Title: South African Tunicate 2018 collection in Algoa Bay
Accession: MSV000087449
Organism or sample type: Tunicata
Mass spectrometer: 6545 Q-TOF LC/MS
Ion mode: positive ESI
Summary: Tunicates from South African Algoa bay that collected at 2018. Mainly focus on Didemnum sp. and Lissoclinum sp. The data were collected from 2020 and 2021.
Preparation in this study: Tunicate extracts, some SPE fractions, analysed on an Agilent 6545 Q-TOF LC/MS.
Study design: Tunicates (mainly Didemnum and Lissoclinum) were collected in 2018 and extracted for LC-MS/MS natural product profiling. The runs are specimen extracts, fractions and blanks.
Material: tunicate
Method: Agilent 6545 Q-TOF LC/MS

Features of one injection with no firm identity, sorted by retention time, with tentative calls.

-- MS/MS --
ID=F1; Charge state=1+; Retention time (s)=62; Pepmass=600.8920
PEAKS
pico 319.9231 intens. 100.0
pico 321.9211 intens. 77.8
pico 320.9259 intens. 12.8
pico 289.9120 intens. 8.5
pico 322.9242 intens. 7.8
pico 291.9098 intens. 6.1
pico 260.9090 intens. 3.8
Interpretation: Likely inorganic or metal-containing ion. Confidence 0.65.

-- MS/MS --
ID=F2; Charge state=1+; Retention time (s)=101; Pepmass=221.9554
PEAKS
pico 195.9578 intens. 100.0
pico 193.9597 intens. 86.0 <C8H5BrN+>
pico 115.0413 intens. 54.6 <C8H5N+•>
pico 143.0367 intens. 29.5 <C9H5NO+•>
pico 168.9473 intens. 21.3
pico 166.9483 intens. 20.7 <C7H4Br+>
pico 221.9531 intens. 20.5 <C9H5BrNO+ precursor>
pico 196.9604 intens. 15.8
pico 114.0324 intens. 7.7
pico 116.0439 intens. 7.5
pico 57.0342 intens. 6.6
pico 144.0403 intens. 5.2
pico 194.9643 intens. 4.8
pico 88.0302 intens. 4.5
pico 167.9498 intens. 3.1
pico 69.0692 intens. 3.0
pico 56.9650 intens. 2.9
pico 111.1151 intens. 2.8
pico 121.0991 intens. 2.8
pico 55.0186 intens. 2.8
pico 143.0735 intens. 2.4
pico 137.0578 intens. 2.4
pico 95.0834 intens. 2.3
pico 195.0776 intens. 2.1
pico 79.0533 intens. 2.1
Interpretation: Best ion formula, uncertain: C9H5BrNO+. Confidence 0.63.

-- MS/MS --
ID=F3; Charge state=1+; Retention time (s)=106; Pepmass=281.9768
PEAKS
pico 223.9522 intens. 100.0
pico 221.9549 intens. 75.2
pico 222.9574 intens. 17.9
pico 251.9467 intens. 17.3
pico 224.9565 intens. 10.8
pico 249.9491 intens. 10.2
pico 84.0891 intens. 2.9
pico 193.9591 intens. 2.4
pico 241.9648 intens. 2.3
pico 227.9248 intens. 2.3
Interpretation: Likely inorganic or metal-containing ion. Confidence 0.80.

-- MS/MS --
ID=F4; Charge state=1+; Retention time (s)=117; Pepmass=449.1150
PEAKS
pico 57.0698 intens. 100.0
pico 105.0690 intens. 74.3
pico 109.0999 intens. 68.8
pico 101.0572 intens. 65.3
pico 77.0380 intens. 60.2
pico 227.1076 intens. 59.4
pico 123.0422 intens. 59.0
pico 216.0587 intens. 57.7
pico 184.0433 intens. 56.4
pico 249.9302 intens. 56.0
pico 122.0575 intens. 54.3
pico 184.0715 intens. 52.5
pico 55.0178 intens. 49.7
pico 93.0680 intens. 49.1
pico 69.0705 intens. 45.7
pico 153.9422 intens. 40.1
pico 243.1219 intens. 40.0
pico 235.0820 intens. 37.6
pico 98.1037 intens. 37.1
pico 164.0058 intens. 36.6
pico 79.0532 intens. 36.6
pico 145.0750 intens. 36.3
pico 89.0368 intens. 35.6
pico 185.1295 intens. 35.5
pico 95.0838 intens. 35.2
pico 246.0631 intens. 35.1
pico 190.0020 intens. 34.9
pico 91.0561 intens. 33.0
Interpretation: Fragments with one fitting formula: 105.0690 C8H9+, 77.0380 C6H5+, 69.0705 C5H9+, 57.0698 C4H9+, 55.0178 C3H3O+. Formula: undetermined. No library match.

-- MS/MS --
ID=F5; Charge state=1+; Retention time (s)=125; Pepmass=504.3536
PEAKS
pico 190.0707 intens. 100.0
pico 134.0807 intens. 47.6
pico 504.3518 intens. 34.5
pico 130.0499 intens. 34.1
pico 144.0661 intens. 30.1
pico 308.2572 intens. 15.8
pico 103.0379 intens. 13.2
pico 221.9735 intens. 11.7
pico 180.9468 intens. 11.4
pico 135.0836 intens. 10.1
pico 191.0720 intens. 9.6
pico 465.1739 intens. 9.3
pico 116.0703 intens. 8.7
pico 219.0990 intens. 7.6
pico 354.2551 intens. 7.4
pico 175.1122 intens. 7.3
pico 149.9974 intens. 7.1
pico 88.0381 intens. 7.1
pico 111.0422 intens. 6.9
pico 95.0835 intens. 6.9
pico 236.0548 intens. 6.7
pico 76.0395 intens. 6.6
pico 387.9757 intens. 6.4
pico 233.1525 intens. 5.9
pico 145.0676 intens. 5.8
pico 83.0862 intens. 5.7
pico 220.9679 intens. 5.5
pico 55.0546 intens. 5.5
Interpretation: Fragments with one fitting formula: 144.0661 C6H10NO3+, 134.0807 C5H12NO3+, 130.0499 C5H8NO3+, 116.0703 C5H10NO2+, 83.0862 C6H11+, 76.0395 C2H6NO2+, 55.0546 C4H7+. Formula: undetermined. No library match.

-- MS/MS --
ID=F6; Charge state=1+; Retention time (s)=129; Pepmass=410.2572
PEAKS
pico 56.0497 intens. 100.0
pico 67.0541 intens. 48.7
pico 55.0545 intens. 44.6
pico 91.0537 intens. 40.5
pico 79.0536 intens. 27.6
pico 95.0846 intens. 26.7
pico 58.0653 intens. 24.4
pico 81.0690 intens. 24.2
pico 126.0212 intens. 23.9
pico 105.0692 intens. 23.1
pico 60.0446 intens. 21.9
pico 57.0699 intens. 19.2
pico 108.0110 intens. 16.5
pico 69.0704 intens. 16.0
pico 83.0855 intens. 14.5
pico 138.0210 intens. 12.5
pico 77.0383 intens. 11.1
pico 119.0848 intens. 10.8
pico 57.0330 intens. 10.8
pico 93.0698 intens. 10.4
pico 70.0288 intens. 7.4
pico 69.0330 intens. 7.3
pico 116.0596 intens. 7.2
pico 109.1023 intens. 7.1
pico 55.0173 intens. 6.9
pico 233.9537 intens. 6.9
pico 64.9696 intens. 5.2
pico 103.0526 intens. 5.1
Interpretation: Candidate ion formulas, none certain: C19H40NO6S+ (100% of fragment height). Under C19H40NO6S+: main product ions: 138.0210 C3H8NO3S+, 126.0212 C2H8NO3S+, 119.0848 C9H11+, 108.0110 C2H6NO2S+, 105.0692 C8H9+, 95.0846 C7H11+, 93.0698 C7H9+, 91.0537 C7H7+, 83.0855 C6H11+, 81.0690 C6H9+, 79.0536 C6H7+, 77.0383 C6H5+, 70.0288 C3H4NO+, 69.0704 C5H9+, 69.0330 C4H5O+, 67.0541 C5H7+, 64.9696 HO2S+, 60.0446 C2H6NO+, 58.0653 C3H8N+, 57.0699 C4H9+, 57.0330 C3H5O+, 56.0497 C3H6N+, 55.0545 C4H7+, 55.0173 C3H3O+. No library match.

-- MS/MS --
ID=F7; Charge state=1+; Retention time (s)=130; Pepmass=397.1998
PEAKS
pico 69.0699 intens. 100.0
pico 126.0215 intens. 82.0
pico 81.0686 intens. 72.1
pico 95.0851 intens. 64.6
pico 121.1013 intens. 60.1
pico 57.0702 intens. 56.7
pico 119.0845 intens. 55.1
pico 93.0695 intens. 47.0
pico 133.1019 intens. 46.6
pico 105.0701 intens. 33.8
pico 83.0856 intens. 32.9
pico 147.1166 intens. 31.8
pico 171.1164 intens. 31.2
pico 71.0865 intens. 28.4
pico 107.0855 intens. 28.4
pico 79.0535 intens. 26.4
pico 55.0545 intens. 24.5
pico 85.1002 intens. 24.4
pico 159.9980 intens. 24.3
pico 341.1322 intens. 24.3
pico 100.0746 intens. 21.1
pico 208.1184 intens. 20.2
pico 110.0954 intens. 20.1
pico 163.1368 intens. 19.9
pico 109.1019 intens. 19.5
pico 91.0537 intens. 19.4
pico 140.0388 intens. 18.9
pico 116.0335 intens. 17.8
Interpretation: Fragments with one fitting formula: 171.1164 C13H15+, 147.1166 C11H15+, 133.1019 C10H13+, 121.1013 C9H13+, 119.0845 C9H11+, 116.0335 C4H6NO3+, 109.1019 C8H13+, 107.0855 C8H11+, 105.0701 C8H9+, 95.0851 C7H11+, 93.0695 C7H9+, 91.0537 C7H7+, 85.1002 C6H13+, 83.0856 C6H11+, 79.0535 C6H7+, 69.0699 C5H9+, 57.0702 C4H9+, 55.0545 C4H7+. Often a marker: 91.0537 (benzyl or tropylium); isomers are possible. Formula: undetermined. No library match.

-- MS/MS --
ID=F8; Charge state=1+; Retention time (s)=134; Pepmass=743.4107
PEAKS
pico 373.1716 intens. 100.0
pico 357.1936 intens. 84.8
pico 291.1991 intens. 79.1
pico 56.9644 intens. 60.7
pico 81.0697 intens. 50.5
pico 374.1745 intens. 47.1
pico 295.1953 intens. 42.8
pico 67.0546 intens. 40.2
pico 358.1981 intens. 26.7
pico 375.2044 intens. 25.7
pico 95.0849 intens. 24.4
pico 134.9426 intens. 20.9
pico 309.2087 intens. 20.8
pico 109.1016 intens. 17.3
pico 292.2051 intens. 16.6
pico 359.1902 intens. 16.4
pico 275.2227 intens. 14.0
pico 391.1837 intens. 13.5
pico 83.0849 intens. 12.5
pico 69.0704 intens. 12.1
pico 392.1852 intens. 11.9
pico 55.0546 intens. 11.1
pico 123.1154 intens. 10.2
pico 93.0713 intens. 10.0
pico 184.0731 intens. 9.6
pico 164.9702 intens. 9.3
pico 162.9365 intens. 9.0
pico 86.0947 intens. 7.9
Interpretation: Fragments with one fitting formula: 109.1016 C8H13+, 95.0849 C7H11+, 83.0849 C6H11+, 81.0697 C6H9+, 69.0704 C5H9+, 67.0546 C5H7+, 55.0546 C4H7+. Formula: undetermined. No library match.

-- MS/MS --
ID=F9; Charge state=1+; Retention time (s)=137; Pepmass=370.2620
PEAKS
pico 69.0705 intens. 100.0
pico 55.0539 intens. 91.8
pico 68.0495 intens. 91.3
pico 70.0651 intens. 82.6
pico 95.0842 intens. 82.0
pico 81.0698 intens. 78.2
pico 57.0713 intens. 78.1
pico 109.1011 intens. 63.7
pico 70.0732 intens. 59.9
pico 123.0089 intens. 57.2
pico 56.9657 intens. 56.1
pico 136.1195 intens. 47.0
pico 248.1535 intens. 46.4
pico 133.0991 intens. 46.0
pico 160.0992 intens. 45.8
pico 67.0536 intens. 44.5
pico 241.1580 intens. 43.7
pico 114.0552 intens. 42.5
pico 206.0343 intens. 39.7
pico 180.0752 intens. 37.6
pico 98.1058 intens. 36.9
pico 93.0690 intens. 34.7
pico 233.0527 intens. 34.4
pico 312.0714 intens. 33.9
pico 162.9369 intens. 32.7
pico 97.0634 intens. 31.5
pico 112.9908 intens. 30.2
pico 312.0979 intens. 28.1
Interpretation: Fragments with one fitting formula: 114.0552 C5H8NO2+, 109.1011 C8H13+, 93.0690 C7H9+, 81.0698 C6H9+, 70.0651 C4H8N+, 69.0705 C5H9+, 68.0495 C4H6N+, 67.0536 C5H7+, 55.0539 C4H7+. Often a marker: 70.0651 (proline immonium); isomers are possible. Formula: undetermined. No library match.

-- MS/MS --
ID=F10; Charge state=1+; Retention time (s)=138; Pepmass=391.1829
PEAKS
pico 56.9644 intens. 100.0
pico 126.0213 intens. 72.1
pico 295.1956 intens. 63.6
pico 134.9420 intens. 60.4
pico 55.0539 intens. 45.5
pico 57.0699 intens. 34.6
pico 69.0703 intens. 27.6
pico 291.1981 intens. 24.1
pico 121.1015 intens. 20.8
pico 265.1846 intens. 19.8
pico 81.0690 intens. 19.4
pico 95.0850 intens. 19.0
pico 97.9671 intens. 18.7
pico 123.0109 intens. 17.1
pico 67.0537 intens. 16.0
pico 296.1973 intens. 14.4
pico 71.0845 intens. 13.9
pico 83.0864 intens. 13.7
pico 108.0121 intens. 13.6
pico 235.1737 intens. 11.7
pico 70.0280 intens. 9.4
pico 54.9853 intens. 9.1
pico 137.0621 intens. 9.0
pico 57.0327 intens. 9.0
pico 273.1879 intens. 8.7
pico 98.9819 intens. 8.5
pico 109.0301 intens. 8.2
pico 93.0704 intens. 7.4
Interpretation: Fragments with one fitting formula: 121.1015 C9H13+, 95.0850 C7H11+, 93.0704 C7H9+, 81.0690 C6H9+, 70.0280 C3H4NO+, 69.0703 C5H9+, 67.0537 C5H7+, 57.0699 C4H9+, 57.0327 C3H5O+, 55.0539 C4H7+. Formula: undetermined. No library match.

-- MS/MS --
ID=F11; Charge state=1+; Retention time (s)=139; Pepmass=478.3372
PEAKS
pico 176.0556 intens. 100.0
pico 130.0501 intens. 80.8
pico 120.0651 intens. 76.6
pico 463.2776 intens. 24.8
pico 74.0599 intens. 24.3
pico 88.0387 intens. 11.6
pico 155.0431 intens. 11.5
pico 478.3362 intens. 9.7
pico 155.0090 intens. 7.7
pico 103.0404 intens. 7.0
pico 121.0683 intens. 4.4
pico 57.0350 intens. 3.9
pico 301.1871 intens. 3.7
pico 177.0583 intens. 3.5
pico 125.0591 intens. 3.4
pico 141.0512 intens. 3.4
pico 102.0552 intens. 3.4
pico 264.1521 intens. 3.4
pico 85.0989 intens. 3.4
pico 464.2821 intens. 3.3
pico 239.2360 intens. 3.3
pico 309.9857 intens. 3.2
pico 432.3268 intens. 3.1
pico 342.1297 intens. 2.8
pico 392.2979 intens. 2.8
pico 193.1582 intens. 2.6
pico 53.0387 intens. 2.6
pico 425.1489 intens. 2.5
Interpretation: Fragments with one fitting formula: 130.0501 C5H8NO3+, 120.0651 C4H10NO3+, 88.0387 C3H6NO2+, 74.0599 C3H8NO+. Formula: undetermined. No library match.

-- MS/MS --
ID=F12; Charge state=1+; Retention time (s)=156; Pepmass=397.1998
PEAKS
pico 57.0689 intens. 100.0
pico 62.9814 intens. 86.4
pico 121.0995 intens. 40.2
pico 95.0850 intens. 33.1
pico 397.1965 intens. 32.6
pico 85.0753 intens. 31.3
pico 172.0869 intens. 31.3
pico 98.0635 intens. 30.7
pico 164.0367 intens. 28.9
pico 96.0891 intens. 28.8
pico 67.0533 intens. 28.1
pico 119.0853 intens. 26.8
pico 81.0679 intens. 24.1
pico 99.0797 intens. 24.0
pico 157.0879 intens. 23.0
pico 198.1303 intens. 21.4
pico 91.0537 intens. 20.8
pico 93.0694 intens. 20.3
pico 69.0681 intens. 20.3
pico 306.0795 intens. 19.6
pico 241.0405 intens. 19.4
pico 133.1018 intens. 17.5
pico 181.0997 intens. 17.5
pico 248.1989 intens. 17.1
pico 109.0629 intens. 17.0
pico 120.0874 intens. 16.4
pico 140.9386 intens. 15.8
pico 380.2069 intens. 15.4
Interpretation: Fragments with one fitting formula: 133.1018 C10H13+, 119.0853 C9H11+, 95.0850 C7H11+, 93.0694 C7H9+, 91.0537 C7H7+, 85.0753 C4H9N2+, 67.0533 C5H7+, 57.0689 C4H9+. Often a marker: 91.0537 (benzyl or tropylium); isomers are possible. Formula: undetermined. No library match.

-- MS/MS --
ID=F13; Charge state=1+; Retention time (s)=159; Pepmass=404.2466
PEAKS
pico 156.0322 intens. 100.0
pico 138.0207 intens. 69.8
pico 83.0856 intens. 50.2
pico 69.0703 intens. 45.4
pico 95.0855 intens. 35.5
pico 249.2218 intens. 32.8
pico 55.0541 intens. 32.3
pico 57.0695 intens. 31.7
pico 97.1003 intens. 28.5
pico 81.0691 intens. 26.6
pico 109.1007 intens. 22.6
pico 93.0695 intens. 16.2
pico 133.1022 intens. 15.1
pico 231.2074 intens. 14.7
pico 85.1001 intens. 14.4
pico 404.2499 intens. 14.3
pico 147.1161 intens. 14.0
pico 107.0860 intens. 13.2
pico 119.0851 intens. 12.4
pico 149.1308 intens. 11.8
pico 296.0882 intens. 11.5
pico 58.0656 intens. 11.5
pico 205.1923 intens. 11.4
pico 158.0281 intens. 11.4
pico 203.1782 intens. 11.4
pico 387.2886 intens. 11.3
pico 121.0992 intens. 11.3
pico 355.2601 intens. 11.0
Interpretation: Fragments with one fitting formula: 147.1161 C11H15+, 119.0851 C9H11+, 109.1007 C8H13+, 107.0860 C8H11+, 97.1003 C7H13+, 95.0855 C7H11+, 93.0695 C7H9+, 83.0856 C6H11+, 81.0691 C6H9+, 69.0703 C5H9+, 58.0656 C3H8N+, 57.0695 C4H9+, 55.0541 C4H7+. Formula: undetermined. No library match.

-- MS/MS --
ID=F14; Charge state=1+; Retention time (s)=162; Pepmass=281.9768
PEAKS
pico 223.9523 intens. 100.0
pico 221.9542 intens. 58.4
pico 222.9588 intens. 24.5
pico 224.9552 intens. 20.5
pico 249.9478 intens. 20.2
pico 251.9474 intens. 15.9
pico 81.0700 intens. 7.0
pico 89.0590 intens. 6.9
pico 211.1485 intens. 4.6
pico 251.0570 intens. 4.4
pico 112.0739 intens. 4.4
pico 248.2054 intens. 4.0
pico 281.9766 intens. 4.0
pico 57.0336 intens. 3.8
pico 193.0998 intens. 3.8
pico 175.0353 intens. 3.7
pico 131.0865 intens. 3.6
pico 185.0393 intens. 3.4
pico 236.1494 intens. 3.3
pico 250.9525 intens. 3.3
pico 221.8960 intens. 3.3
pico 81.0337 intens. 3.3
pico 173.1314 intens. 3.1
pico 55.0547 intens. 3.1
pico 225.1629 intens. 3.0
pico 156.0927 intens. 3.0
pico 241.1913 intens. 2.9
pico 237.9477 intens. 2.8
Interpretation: Likely inorganic or metal-containing ion. Confidence 0.80.

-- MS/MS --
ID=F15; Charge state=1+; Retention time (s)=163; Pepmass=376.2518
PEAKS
pico 126.0220 intens. 100.0 <C2H8NO3S+>
pico 69.0698 intens. 85.7 <C5H9+>
pico 95.0851 intens. 79.5 <C7H11+>
pico 55.0541 intens. 45.0 <C4H7+>
pico 57.0695 intens. 31.4 <C4H9+>
pico 107.0852 intens. 29.1 <C8H11+>
pico 97.1002 intens. 28.9 <C7H13+>
pico 81.0707 intens. 25.3 <C6H9+>
pico 83.0860 intens. 23.2 <C6H11+>
pico 236.0339 intens. 21.8
pico 83.0491 intens. 18.0 <C5H7O+>
pico 79.0539 intens. 14.8 <C6H7+>
pico 70.0275 intens. 14.8
pico 91.0540 intens. 13.5 <C7H7+>
pico 110.1040 intens. 11.4
pico 89.0594 intens. 11.2
pico 275.0900 intens. 11.1
pico 112.0771 intens. 11.1
pico 71.0858 intens. 10.7 <C5H11+>
pico 140.0358 intens. 10.4
pico 56.0492 intens. 10.4 <C3H6N+>
pico 109.1004 intens. 10.2 <C8H13+>
pico 141.0407 intens. 9.8
pico 94.0717 intens. 9.6
pico 57.0317 intens. 9.6
pico 71.0496 intens. 9.0 <C4H7O+>
pico 78.9969 intens. 8.8
pico 67.0544 intens. 8.5 <C5H7+>
Interpretation: Probably FA 17:1 amide of taurine, C19H37NO4S, as [M+H]+. Confidence 0.74.

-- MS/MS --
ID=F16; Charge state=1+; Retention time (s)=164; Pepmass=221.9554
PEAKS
pico 115.0411 intens. 100.0 <C8H5N+•>
pico 195.9587 intens. 81.2
pico 193.9606 intens. 72.2 <C8H5BrN+>
pico 143.0365 intens. 32.8 <C9H5NO+•>
pico 221.9546 intens. 28.5 <C9H5BrNO+ precursor>
pico 168.9466 intens. 15.6
pico 167.9532 intens. 9.9
pico 196.9548 intens. 9.8
pico 57.0703 intens. 9.0
pico 58.0418 intens. 8.4
pico 116.0414 intens. 8.4
pico 194.9626 intens. 8.2
pico 210.1031 intens. 7.3
pico 181.1010 intens. 6.8
pico 193.1001 intens. 6.6
pico 155.0849 intens. 6.4
pico 67.0553 intens. 6.3
pico 133.0633 intens. 6.1
pico 151.1463 intens. 5.3
pico 207.1135 intens. 5.0
pico 88.0289 intens. 4.7
pico 166.9490 intens. 4.5 <C7H4Br+>
pico 116.0252 intens. 4.4
pico 165.0896 intens. 3.9
pico 95.0857 intens. 3.9
pico 115.1357 intens. 3.9
pico 114.0314 intens. 3.8
pico 184.0873 intens. 3.7
Interpretation: Best ion formula, uncertain: C9H5BrNO+. Confidence 0.63.

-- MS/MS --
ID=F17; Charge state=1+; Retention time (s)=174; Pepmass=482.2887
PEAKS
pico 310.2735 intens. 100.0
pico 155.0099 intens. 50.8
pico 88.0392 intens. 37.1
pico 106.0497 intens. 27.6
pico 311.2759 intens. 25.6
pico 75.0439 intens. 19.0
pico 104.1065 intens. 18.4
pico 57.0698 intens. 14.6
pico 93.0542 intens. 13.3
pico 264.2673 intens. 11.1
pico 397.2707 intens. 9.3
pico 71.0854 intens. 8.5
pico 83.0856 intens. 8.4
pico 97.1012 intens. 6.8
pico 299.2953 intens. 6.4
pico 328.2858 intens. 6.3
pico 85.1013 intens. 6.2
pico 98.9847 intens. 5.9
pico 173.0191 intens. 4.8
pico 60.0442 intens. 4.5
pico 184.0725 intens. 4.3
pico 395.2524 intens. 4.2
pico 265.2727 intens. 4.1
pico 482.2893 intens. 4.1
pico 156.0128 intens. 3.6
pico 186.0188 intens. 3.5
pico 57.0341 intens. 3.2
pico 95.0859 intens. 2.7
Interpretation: Candidate ion formulas, none certain: C22H45NO8P+ (91% of fragment height). If right, neutral C22H44NO8P, [M+H]+. Under C22H45NO8P+: fragment formulas: 397.2707 C19H42O6P+, 328.2858 C19H38NO3+, 310.2735 C19H36NO2+, 299.2953 C19H39O2+, 264.2673 C18H34N+, 184.0725 C5H15NO4P+, 155.0099 C3H8O5P+, 106.0497 C3H8NO3+, 104.1065 C5H14NO+, 98.9847 H4O4P+, 97.1012 C7H13+, 93.0542 C3H9O3+, 88.0392 C3H6NO2+, 85.1013 C6H13+, 83.0856 C6H11+, 75.0439 C3H7O2+, 71.0854 C5H11+, 60.0442 C2H6NO+, 57.0698 C4H9+. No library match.

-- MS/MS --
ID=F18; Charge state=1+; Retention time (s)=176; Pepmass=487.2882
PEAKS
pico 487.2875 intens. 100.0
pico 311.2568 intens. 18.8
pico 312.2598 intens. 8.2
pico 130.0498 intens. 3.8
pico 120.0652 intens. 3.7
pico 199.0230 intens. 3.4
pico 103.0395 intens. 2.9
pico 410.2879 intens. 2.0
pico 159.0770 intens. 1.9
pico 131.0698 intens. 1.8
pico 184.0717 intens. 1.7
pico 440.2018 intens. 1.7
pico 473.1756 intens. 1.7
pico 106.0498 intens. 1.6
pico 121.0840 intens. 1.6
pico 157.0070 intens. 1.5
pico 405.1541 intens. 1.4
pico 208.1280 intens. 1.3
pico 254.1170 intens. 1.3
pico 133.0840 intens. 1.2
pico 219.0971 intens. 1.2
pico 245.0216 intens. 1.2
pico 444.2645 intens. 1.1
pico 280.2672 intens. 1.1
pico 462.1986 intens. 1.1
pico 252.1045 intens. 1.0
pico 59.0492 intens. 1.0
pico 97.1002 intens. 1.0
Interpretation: Losses from the precursor: C6H8O6 to 311.2568. Fragments with one fitting formula: 130.0498 C5H8NO3+, 120.0652 C4H10NO3+, 106.0498 C3H8NO3+, 103.0395 C4H7O3+, 59.0492 C3H7O+. Formula: undetermined. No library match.

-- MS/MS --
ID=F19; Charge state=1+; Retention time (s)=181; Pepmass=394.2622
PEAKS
pico 55.0545 intens. 100.0 <C4H7+>
pico 56.0493 intens. 82.4 <C3H6N+>
pico 57.0696 intens. 71.3 <C4H9+>
pico 67.0550 intens. 44.1 <C5H7+>
pico 69.0696 intens. 41.7 <C5H9+>
pico 98.9834 intens. 33.5
pico 81.0691 intens. 30.6 <C6H9+>
pico 126.0207 intens. 28.6
pico 79.0547 intens. 21.5 <C6H7+>
pico 53.0392 intens. 19.1 <C4H5+>
pico 93.0686 intens. 18.6
pico 70.0274 intens. 17.9
pico 58.0650 intens. 17.2 <C3H8N+>
pico 77.0380 intens. 16.1 <C6H5+>
pico 125.0935 intens. 12.9
pico 290.0959 intens. 11.4
pico 82.0720 intens. 10.7
pico 150.0909 intens. 9.1 <C9H12NO+>
pico 105.0691 intens. 8.5 <C8H9+>
pico 135.0409 intens. 8.4
pico 83.0859 intens. 8.3 <C6H11+>
pico 99.0994 intens. 8.3
pico 154.0649 intens. 7.5
pico 70.0755 intens. 7.4
pico 71.0481 intens. 7.3
pico 133.0990 intens. 6.9
pico 97.0631 intens. 6.7
pico 129.0690 intens. 6.5 <C10H9+>
Interpretation: Likely formula C19H39NO5S ([M+H]+, ion C19H40NO5S+). This scan alone may not settle the call. Confidence 0.71.
Structure candidates for C19H39NO5S [M+H]+, most likely first: CCCCCCCCCCCCCCC(O)CC(=O)NCCS(=O)(=O)O (in silico), p=0.10; not listed, p=0.90
